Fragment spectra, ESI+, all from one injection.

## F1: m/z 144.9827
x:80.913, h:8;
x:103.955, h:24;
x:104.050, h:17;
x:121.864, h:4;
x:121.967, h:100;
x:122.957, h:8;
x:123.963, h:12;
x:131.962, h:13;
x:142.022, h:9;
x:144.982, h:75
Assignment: Reads as inorganic or metal-containing ion. Confidence 0.80. It comes off at 582 s.

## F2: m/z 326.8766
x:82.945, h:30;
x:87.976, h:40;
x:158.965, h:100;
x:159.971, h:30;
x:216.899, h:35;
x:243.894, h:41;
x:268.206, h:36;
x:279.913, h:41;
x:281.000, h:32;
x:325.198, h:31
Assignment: Reads as inorganic or metal-containing ion. Confidence 0.65. It comes off at 586 s.

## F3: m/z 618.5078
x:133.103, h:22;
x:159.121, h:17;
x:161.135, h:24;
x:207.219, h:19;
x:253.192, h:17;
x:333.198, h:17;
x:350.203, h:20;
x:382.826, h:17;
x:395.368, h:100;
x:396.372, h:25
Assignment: Tentative composition C38H68NO5+. This scan alone may not settle the call. It comes off at 589 s.

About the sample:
Source: Homo sapiens
Acquired on: maXis
Study design: Skin swabs from a single volunteer were collected at psoriasis lesions and at nearby healthy skin to compare skin metabolites. The design is a pilot observational comparison of lesional versus healthy skin, with blanks and empty swabs.
Method: C18 reverse phase, ESI positive, maXis
Clinical group: psoriasis
Material: skin swab
Extract: ethanol-water (1:1)
Data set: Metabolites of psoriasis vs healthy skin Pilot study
